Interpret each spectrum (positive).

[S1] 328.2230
strong (>30%): 86.0965 [C5H12N+] 116.0705 [C5H10NO2+] 185.1648 [C10H21N2O+]
medium (5-30%): 213.1597 [C11H21N2O2+]
Result: [M+H]+ of C16H29N3O4; a weak lead is Ile-Val-Pro, CCC(C)C(N)C(=O)NC(C(=O)N1CCCC1C(=O)O)C(C)C or something close to it. RT = 1.7 min.
Chance of each structure for C16H29N3O4 [M+H]+: Val-Leu-Pro, CC(C)CC(NC(=O)C(N)C(C)C)C(=O)N1CCCC1C(=O)O (0.29) | Val-Ile-Pro, CCC(C)C(NC(=O)C(N)C(C)C)C(=O)N1CCCC1C(=O)O (0.14) | Ile-Val-Pro, CCC(C)C(N)C(=O)NC(C(=O)N1CCCC1C(=O)O)C(C)C (0.06) | Leu-Val-Pro, CC(C)CC(N)C(=O)NC(C(=O)N1CCCC1C(=O)O)C(C)C (0.05) | something else (0.46)

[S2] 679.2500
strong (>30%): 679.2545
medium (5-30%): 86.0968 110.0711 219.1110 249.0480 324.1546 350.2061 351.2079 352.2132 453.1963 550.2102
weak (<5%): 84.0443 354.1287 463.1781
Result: Low-mass fragments fit 110.0711 C5H8N3+, 86.0968 C5H12N+, 84.0443 C4H6NO+. Ranked ion formulas (unconfirmed): C27H43N4O14S+ (score 0.10, explains 100%). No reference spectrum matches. RT = 1.8 min

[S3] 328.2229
strong (>30%): 86.0965 [C5H12N+] 116.0706 [C5H10NO2+] 185.1648 [C10H21N2O+]
medium (5-30%): 213.1597 [C11H21N2O2+] 215.1392 [C10H19N2O3+] 229.1547 [C11H21N2O3+ (loss of C5H9NO)]
weak (<5%): 169.1337 197.1285 328.2230 [precursor]
Result: [M+H]+ of C16H29N3O4; a weak lead is Leu-Val-Pro, CC(C)CC(N)C(=O)NC(C(=O)N1CCCC1C(=O)O)C(C)C or something close to it. Class: Carboxylic acids and derivatives. RT = 1.8 min.
Chance of each structure for C16H29N3O4 [M+H]+: Ile-Val-Pro, CCC(C)C(N)C(=O)NC(C(=O)N1CCCC1C(=O)O)C(C)C (0.10) | Val-Ile-Pro, CCC(C)C(NC(=O)C(N)C(C)C)C(=O)N1CCCC1C(=O)O (0.08) | Leu-Val-Pro, CC(C)CC(N)C(=O)NC(C(=O)N1CCCC1C(=O)O)C(C)C (0.06) | Val-Leu-Pro, CC(C)CC(NC(=O)C(N)C(C)C)C(=O)N1CCCC1C(=O)O (0.04) | something else (0.72)

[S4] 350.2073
strong (>30%): 173.1286 [C8H17N2O2+] 253.1523 [C11H22N2NaO3+ (loss of C5H7NO)] 350.2054 [precursor]
medium (5-30%): 86.0966 [C5H12N+] 138.0526 [C5H9NNaO2+] 150.0585 201.1233 [C9H17N2O3+] 237.1210 [C10H18N2NaO3+]
weak (<5%): 87.0554 [C3H7N2O+] 104.0530 140.0682 [C5H11NNaO2+] 154.0840 [C6H13NNaO2+] 237.0908 251.1363 [C11H20N2NaO3+ (loss of C5H9NO)]
Result: Likely formula C16H29N3O4 ([M+Na]+, ion C16H29N3NaO4+). RT = 1.8 min

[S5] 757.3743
strong (>30%): 157.0973 [C7H13N2O2+] 185.0920 [C8H13N2O3+] 227.1029 [C10H15N2O4+] 757.3739 [precursor]
medium (5-30%): 86.0965 [C5H12N+] 195.1131 [C10H15N2O2+] 199.1077 [C9H15N2O3+] 264.1339 [C13H18N3O3+] 282.1452 324.1558 340.1862 [C16H26N3O5+] 411.1883 524.2706 638.3132 [C28H44N7O10+]
Result: Likely formula C32H52N8O13 ([M+H]+, ion C32H53N8O13+). RT = 1.9 min

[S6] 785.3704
strong (>30%): 227.1026 [C10H15N2O4+] 324.1559 569.2932
medium (5-30%): 84.0446 [C4H6NO+] 86.0967 [C5H12N+] 102.0551 [C4H8NO2+] 126.0549 [C6H8NO2+] 195.1131 [C10H15N2O2+] 199.1076 [C9H15N2O3+] 340.1882 437.2390 472.2435 [C25H34N3O6+] 552.2675 785.3666 [precursor]
Result: Likely formula C33H52N8O14 ([M+H]+, ion C33H53N8O14+). RT = 1.9 min

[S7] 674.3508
strong (>30%): 244.1292
medium (5-30%): 147.0764 [C5H11N2O3+] 227.1028 [C10H15N2O4+] 233.1285 [C13H17N2O2+] 261.1231 [C14H17N2O3+] 504.2453
weak (<5%): 130.0499 [C5H8NO3+] 136.0757 143.1178 171.1128 268.1654
Result: Likely formula C30H49N7O9 ([M+Na]+, ion C30H49N7NaO9+). This ion alone may not settle the call. RT = 1.9 min

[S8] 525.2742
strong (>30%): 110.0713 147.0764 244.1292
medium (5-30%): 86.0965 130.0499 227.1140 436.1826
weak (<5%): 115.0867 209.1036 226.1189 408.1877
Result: Low-mass fragments fit 147.0764 C5H11N2O3+, 130.0499 C5H8NO3+, 110.0713 C5H8N3+, 86.0965 C5H12N+. Ranked ion formulas (unconfirmed): C25H41N4O6S+ (score 0.20, explains 93%). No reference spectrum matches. RT = 2.0 min

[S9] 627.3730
strong (>30%): 215.1393 [C10H19N2O3+] 385.2448
medium (5-30%): 86.0965 [C5H12N+] 127.0866 [C6H11N2O+] 155.0815 [C7H11N2O2+] 169.1337 [C9H17N2O+] 272.1603 [C12H22N3O4+]
weak (<5%): 171.1127 197.1283 217.1178 268.1651 339.2393 367.2346
Result: Tentative composition C29H51N6O9+. RT = 2.0 min

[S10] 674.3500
strong (>30%): 120.0809 [C8H10N+] 185.0923 [C8H13N2O3+] 217.1339 [C13H17N2O+] 226.1189 [C10H16N3O3+] 244.1292 332.1453 527.2827 674.3505 [precursor]
medium (5-30%): 115.0867 [C5H11N2O+] 147.0767 [C5H11N2O3+] 157.0973 [C7H13N2O2+] 235.0928 [C8H15N2O6+] 245.1288 [C14H17N2O2+] 430.2305
Result: Likely formula C30H49N7O9 ([M+Na]+, ion C30H49N7NaO9+). This ion alone may not settle the call. RT = 2.0 min

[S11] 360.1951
strong (>30%): 104.0529 [C4H10NS+] 229.1549 [C11H21N2O3+]
medium (5-30%): 181.0973 [C9H13N2O2+] 201.1057 [C9H17N2OS+] 217.1339 [C13H17N2O+] 229.1027 245.1287 [C14H17N2O2+] 263.1389 [C14H19N2O3+ (loss of C2H11NOS)] 360.1951 [precursor]
weak (<5%): 86.0966 116.0706 [C5H10NO2+] 120.0808 183.1493
Result: [M+H]+ of C16H29N3O4S; a weak lead is Met-Pro-Ile, CCC(C)C(NC(=O)C1CCCN1C(=O)C(N)CCSC)C(=O)O or something close to it. RT = 2.1 min.
Chance of each structure for C16H29N3O4S [M+H]+: Met-Pro-Ile, CCC(C)C(NC(=O)C1CCCN1C(=O)C(N)CCSC)C(=O)O (0.14) | Met-Pro-Leu, CSCCC(N)C(=O)N1CCCC1C(=O)NC(CC(C)C)C(=O)O (0.14) | something else (0.72)

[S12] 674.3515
strong (>30%): 120.0809 [C8H10N+] 217.1340 [C13H17N2O+] 226.1189 [C10H16N3O3+] 244.1293 [C10H18N3O4+] 245.1286 [C14H17N2O2+] 430.2300 [C18H32N5O7+] 527.2830 [C23H39N6O8+] 674.3504 [precursor]
medium (5-30%): 115.0867 [C5H11N2O+] 147.0765 [C5H11N2O3+] 198.1240 [C9H16N3O2+] 612.3495 [C31H46N7O6+ (loss of CH2O3)] 656.3388 [C32H46N7O8+ (loss of H2O)] 657.3236 [C32H45N6O9+ (loss of NH3)]
Result: Likely CC(C)C(NC(=O)C(CO)NC(=O)C(CCC(N)=O)NC(=O)C1CCCN1C(=O)C1CCCN1C(=O)C(N)Cc1ccccc1)C(=O)O or a close isomer (C32H47N7O9, [M+H]+). RT = 2.1 min.
Chance of each structure for C32H47N7O9 [M+H]+: CC(C)C(NC(=O)C(CO)NC(=O)C(CCC(N)=O)NC(=O)C1CCCN1C(=O)C1CCCN1C(=O)C(N)Cc1ccccc1)C(=O)O (0.73) | something else (0.27)

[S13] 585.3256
strong (>30%): 169.1337 [C9H17N2O+] 197.1285 [C10H17N2O2+] 328.2232 [C16H30N3O4+]
medium (5-30%): 83.0606 [C4H7N2+] 84.0446 [C4H6NO+] 167.0815 [C8H11N2O2+] 195.0765 [C9H11N2O3+] 212.1031 [C9H14N3O3+] 230.1138 [C9H16N3O4+] 231.1706 [C11H23N2O3+] 240.0980 [C10H14N3O4+] 258.1083 [C10H16N3O5+] 338.1350 [C15H20N3O6+] 567.3141 [C26H43N6O8+ (loss of H2O)]
Result: [M+H]+ of C26H44N6O9; a weak lead is CC(C)CC(NC(=O)C(NC(=O)C1CCCN1C(=O)C(CCC(=O)O)NC(=O)C(N)CCC(N)=O)C(C)C)C(=O)O or something close to it. Class: Carboxylic acids and derivatives. RT = 2.2 min.
Chance of each structure for C26H44N6O9 [M+H]+: CC(C)CC(NC(=O)C(NC(=O)C1CCCN1C(=O)C(CCC(=O)O)NC(=O)C(N)CCC(N)=O)C(C)C)C(=O)O (0.34) | something else (0.66)

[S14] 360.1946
strong (>30%): 104.0529 [C4H10NS+] 217.1338 [C13H17N2O+] 229.1548 [C11H21N2O3+]
medium (5-30%): 86.0965 [C5H12N+] 116.0706 [C5H10NO2+] 120.0807 [C8H10N+] 181.0971 [C9H13N2O2+] 201.1058 [C9H17N2OS+] 229.1024 245.1285 [C14H17N2O2+] 263.1392 [C14H19N2O3+ (loss of C2H11NOS)] 360.1952 [precursor]
weak (<5%): 132.1022 183.1492
Result: Likely formula C16H29N3O4S ([M+H]+, ion C16H30N3O4S+). RT = 2.2 min.
Chance of each structure for C16H29N3O4S [M+H]+: Met-Pro-Ile, CCC(C)C(NC(=O)C1CCCN1C(=O)C(N)CCSC)C(=O)O (0.26) | Met-Pro-Leu, CSCCC(N)C(=O)N1CCCC1C(=O)NC(CC(C)C)C(=O)O (0.21) | something else (0.53)

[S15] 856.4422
strong (>30%): 155.0816 [C7H11N2O2+] 284.1240 [C12H18N3O5+] 397.2085 643.3304
medium (5-30%): 86.0966 [C5H12N+] 127.0866 [C6H11N2O+] 186.1239 [C8H16N3O2+] 197.1285 [C10H17N2O2+] 243.1342 [C11H19N2O4+] 256.1291 [C11H18N3O4+] 300.1546 [C13H22N3O5+] 369.2134 496.2772 610.3198
Result: Likely formula C37H61N9O14 ([M+H]+, ion C37H62N9O14+). RT = 2.2 min

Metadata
The study covers: Pseudomonas, Bacillus
Acquired on: Q Exactive
Sample metadata: time: 24 hours; medium: LB
Dataset: Pseud Bac timecourse
